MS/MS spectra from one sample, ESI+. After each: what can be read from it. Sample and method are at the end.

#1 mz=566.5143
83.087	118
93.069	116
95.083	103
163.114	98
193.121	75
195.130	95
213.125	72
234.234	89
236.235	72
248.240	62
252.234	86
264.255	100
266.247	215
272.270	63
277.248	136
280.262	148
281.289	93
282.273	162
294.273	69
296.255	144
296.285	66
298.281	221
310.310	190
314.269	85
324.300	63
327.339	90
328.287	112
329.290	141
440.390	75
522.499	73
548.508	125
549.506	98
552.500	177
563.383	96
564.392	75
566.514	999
Tentative composition C35H68NO4+. RT = 8.9 min

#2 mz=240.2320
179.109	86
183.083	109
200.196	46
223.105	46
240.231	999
Tentative composition C15H30NO+. RT = 9.0 min

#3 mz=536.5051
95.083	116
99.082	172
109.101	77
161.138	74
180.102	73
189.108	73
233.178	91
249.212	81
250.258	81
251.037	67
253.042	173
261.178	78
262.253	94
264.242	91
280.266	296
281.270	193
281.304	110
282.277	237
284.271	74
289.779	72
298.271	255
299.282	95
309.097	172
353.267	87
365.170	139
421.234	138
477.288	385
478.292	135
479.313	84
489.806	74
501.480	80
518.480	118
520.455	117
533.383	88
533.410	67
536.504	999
Composition C34H66NO3+; not identified further. This scan alone may not settle the call. RT = 8.9 min

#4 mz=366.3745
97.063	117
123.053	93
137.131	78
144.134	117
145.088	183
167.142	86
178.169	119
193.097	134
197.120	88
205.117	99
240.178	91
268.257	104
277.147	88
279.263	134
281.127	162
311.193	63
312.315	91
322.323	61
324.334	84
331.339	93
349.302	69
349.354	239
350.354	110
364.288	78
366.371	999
Tentative composition C24H48NO+. This scan alone may not settle the call. RT = 8.9 min

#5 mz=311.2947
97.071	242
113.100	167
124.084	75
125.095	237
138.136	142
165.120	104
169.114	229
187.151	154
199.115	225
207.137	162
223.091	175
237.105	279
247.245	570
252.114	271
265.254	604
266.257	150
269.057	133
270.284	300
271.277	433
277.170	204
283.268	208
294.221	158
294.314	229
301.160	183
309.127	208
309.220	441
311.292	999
Tentatively the lipid FA 18:1 ethyl ester (C20H38O2, [M+H]+). Much of the strong signal is not assigned to this ion. RT = 8.9 min

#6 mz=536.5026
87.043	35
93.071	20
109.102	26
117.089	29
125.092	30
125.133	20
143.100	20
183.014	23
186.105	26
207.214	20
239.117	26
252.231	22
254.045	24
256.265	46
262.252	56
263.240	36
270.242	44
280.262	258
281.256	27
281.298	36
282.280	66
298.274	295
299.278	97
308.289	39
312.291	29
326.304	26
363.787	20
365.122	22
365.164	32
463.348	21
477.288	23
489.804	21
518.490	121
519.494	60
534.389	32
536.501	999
Tentatively the lipid Cer 34:2;O2 (C34H65NO3, [M+H]+). RT = 9.0 min.
Annotated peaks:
m/z 536.501 C34H66NO3+ (precursor)
m/z 518.490 C34H64NO2+ loss of H2O
m/z 326.304 C20H40NO2+
m/z 312.291 C19H38NO2+
m/z 298.274 C18H36NO2+
m/z 282.280 C18H36NO+
m/z 280.262 C18H34NO+
m/z 270.242 C16H32NO2+
m/z 262.252 C18H32N+
m/z 256.265 C16H34NO+
m/z 252.231 C16H30NO+
m/z 125.133 C9H17+
m/z 109.102 C8H13+
m/z 93.071 C7H9+
m/z 87.043 C4H7O2+

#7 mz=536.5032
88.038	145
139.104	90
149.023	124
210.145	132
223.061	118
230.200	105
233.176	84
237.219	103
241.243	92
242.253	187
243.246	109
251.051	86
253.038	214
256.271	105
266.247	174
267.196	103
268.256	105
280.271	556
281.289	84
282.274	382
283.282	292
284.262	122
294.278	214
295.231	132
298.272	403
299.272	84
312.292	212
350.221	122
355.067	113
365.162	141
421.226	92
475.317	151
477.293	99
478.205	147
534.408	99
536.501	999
Tentative composition C34H66NO3+. This scan alone may not settle the call. Much of the strong signal is not assigned to this ion. RT = 8.9 min

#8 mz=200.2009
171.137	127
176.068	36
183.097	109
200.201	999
Composition C12H26NO+; not identified further. RT = 8.9 min

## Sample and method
Species: Homo sapiens
Mass spectrometer: maXis
Preparation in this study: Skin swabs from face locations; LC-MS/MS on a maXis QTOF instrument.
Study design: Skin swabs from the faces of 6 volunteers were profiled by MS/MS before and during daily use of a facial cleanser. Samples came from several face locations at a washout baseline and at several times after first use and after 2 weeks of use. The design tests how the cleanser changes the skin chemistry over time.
Run details: treatment: Colgate facial cleanser; time: day 14, 88 hours after use; material: facial skin swab
Project: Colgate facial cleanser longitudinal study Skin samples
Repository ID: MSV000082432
